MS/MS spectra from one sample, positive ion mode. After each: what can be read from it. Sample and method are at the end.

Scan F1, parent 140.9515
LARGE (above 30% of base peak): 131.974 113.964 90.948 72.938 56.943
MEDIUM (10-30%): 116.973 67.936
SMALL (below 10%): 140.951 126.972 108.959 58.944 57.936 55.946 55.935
Reads as inorganic or metal-containing ion. Estimated probability 0.80. The spectrum may be mixed. Observed at 0.4 min. CE 60.

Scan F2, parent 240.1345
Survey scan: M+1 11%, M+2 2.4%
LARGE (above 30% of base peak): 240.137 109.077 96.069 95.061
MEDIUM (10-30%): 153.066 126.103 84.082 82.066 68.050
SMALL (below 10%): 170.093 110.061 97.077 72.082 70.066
Likely formula C11H17N3O3 ([M+H]+, ion C11H18N3O3+). Estimated probability 0.70. Observed at 2.5 min. CE 60.
Annotated peaks: 240.137: C11H18N3O3+ precursor; 170.093: C7H12N3O2+ (C4H6O lost); 153.066: C7H9N2O2+ (C4H9NO lost); 126.103: C6H12N3+; 110.061: C6H8NO+; 109.077: C6H9N2+; 97.077: C5H9N2+; 95.061: C5H7N2+; 84.082: C5H10N+; 82.066: C5H8N+; 72.082: C4H10N+; 70.066: C4H8N+; 68.050: C4H6N+

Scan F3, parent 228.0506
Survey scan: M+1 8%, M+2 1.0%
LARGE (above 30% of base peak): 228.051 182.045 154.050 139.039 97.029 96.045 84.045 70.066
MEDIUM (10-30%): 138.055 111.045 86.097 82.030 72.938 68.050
Tentative composition C9H10NO6+. Estimated probability 0.76. Observed at 2.7 min. CE 60.
Annotated peaks: 228.051: C9H10NO6+ precursor; 182.045: C8H8NO4+ (CH2O2 lost); 154.050: C7H8NO3+ (C2H2O3 lost); 139.039: C7H7O3+ (C2H3NO3 lost); 138.055: C7H8NO2+ (C2H2O4 lost); 111.045: C6H7O2+; 97.029: C5H5O2+; 96.045: C5H6NO+; 84.045: C4H6NO+; 82.030: C4H4NO+; 68.050: C4H6N+

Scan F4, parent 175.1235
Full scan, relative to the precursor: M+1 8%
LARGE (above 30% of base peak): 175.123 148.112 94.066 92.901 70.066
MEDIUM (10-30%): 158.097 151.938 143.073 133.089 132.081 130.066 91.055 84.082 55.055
Tentative composition C11H15N2+. Possibly formed in the source. Estimated probability 0.69. Observed at 2.7 min. CE 60.
Annotated peaks: 175.123: C11H15N2+ precursor; 158.097: C11H12N+ (NH3 lost); 148.112: C10H14N+ (HCN lost); 143.073: C10H9N+•; 132.081: C9H10N+ (C2H5N lost); 130.066: C9H8N+ (C2H7N lost); 94.066: C6H8N+ (C5H7N lost); 91.055: C7H7+ (C4H8N2 lost); 84.082: C5H10N+ (C6H5N lost); 70.066: C4H8N+; 55.055: C4H7+

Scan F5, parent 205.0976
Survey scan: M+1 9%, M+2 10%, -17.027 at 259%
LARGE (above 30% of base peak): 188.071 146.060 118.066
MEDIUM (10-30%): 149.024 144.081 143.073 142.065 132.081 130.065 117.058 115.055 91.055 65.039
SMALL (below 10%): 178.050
Likely Tryptophan, NC(Cc1c[nH]c2ccccc12)C(=O)O (C11H12N2O2, [M+H]+). Estimated probability 0.82. Observed at 2.8 min. CE 60.
Candidates for C11H12N2O2 [M+H]+, with the chance of each: 82% Tryptophan, NC(Cc1c[nH]c2ccccc12)C(=O)O; 18% not listed
Annotated peaks: 188.071: C11H10NO2+ (NH3 lost); 146.060: C9H8NO+ (C2H5NO lost); 144.081: C10H10N+ (CH3NO2 lost); 143.073: C10H9N+•; 142.065: C10H8N+ (CH5NO2 lost); 132.081: C9H10N+ from *Cc1c[nH]c2ccccc12; 130.065: C9H8N+ indolylmethyl (quinolinium); 118.066: C8H8N+ from *c1c[nH]c2ccccc12; 117.058: C8H7N+•; 115.055: C9H7+ (C2H6N2O2 lost); 91.055: C7H7+; 65.039: C5H5+

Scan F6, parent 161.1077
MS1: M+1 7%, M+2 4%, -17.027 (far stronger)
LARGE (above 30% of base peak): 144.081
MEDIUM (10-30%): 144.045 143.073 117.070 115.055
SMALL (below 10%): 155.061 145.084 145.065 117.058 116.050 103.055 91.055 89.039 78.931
Likely Tryptamine, NCCc1c[nH]c2ccccc12 (C10H12N2, [M+H]+). Likely class: Indoles and derivatives. Estimated probability 0.80. Observed at 2.9 min. CE 60.
Candidates for C10H12N2 [M+H]+, with the chance of each: 80% Tryptamine, NCCc1c[nH]c2ccccc12; 20% not listed
Annotated peaks: 144.081: C10H10N+ (NH3 lost); 143.073: C10H9N+•; 117.070: C9H9+ (CH4N2 lost); 116.050: C8H6N+ (C2H7N lost); 115.055: C9H7+ (CH6N2 lost); 91.055: C7H7+ (C3H6N2 lost); 89.039: C7H5+ (C3H8N2 lost)

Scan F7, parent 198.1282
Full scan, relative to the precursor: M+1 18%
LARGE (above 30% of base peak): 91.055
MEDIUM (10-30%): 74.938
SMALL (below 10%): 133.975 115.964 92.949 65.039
Tentative composition C14H16N+. The call may need more than this one scan. Estimated probability 0.72. Observed at 3.3 min. CE 60.
Annotated peaks: 91.055: C7H7+; 65.039: C5H5+

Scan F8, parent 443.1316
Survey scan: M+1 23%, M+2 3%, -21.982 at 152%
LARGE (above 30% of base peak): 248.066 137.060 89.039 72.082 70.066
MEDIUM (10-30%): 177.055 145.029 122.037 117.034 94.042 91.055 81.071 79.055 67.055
Fragments with one fitting formula: 117.034 C8H5O+, 91.055 C7H7+, 89.039 C7H5+, 81.071 C6H9+, 79.055 C6H7+, 72.082 C4H10N+, 70.066 C4H8N+. Possible markers: 91.055 (benzyl or tropylium), 70.066 (proline immonium). No formula scored well. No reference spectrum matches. Observed at 3.6 min. CE 60.

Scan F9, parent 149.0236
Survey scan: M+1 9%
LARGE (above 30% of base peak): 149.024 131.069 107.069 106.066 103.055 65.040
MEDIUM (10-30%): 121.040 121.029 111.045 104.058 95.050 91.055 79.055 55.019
Composition C8H5O3+; not identified further. Observed at 3.7 min. CE 60.

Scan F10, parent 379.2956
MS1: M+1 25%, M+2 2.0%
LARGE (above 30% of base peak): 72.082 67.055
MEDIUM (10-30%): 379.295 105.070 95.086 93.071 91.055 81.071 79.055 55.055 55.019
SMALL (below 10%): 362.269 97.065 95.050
Tentative composition C22H39N2O3+. A better scan would help confirm this. Estimated probability 0.76. Observed at 3.7 min. CE 60.
Annotated peaks: 379.295: C22H39N2O3+ precursor; 105.070: C8H9+; 97.065: C6H9O+; 95.086: C7H11+; 95.050: C6H7O+; 93.071: C7H9+; 91.055: C7H7+; 81.071: C6H9+; 79.055: C6H7+; 72.082: C4H10N+; 67.055: C5H7+; 55.055: C4H7+; 55.019: C3H3O+

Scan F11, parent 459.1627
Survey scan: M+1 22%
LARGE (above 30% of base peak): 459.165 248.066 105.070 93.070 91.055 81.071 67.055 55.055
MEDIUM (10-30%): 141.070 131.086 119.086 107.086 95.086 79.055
Tentative composition C22H28NaO9+. Estimated probability 0.66. Observed at 3.8 min. CE 60.
Annotated peaks: 459.165: C22H28NaO9+ precursor; 248.066: C11H13NaO5+•; 141.070: C11H9+; 131.086: C10H11+; 119.086: C9H11+; 107.086: C8H11+; 105.070: C8H9+; 95.086: C7H11+; 93.070: C7H9+; 91.055: C7H7+; 81.071: C6H9+; 79.055: C6H7+; 67.055: C5H7+; 55.055: C4H7+

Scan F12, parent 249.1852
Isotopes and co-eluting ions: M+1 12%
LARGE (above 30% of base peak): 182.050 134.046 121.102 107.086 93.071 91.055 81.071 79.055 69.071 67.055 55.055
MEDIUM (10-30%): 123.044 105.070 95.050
Composition C16H25O2+; not identified further. A better scan would help confirm this. Estimated probability 0.97. Observed at 4.3 min. CE 60.
Annotated peaks: 123.044: C7H7O2+; 121.102: C9H13+; 107.086: C8H11+; 105.070: C8H9+; 95.050: C6H7O+; 93.071: C7H9+; 91.055: C7H7+; 81.071: C6H9+; 79.055: C6H7+; 69.071: C5H9+; 67.055: C5H7+; 55.055: C4H7+

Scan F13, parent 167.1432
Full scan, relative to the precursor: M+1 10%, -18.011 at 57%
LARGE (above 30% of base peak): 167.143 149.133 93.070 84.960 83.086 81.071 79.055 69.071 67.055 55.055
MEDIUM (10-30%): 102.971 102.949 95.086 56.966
Composition C11H19O+; not identified further. Estimated probability 1.00. Observed at 4.4 min. CE 60.
Annotated peaks: 167.143: C11H19O+ precursor; 149.133: C11H17+ (H2O lost); 95.086: C7H11+ (C4H8O lost); 93.070: C7H9+ (C4H10O lost); 83.086: C6H11+ (C5H8O lost); 81.071: C6H9+ (C5H10O lost); 79.055: C6H7+ (C5H12O lost); 69.071: C5H9+ (C6H10O lost); 67.055: C5H7+; 55.055: C4H7+

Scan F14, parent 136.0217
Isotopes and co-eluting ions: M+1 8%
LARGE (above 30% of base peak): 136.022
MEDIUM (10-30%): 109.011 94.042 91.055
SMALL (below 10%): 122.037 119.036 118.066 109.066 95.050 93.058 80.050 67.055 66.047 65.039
Composition C7H6NS+; not identified further. Observed at 4.4 min. CE 60.

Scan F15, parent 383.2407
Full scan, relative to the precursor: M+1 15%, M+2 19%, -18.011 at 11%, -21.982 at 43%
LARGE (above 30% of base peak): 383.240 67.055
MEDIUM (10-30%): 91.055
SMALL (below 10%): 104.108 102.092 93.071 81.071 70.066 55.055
Fragments with one fitting formula: 104.108 C5H14NO+, 102.092 C5H12NO+, 93.071 C7H9+, 91.055 C7H7+, 81.071 C6H9+, 67.055 C5H7+. Possible markers: 104.108 (choline), 91.055 (benzyl or tropylium). No formula scored well. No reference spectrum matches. Observed at 5.0 min. CE 60.

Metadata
Species: Rattus norvegicus
Acquired on: Thermo Q Exactive Orbitrap
Material: feces
Time: 2 weeks
Health: CCl4-induced liver fibrosis
Treatment: normal saline (CCl4 model control)
Sample metadata: concentration: 0.90%; sample source: normal saline
Title: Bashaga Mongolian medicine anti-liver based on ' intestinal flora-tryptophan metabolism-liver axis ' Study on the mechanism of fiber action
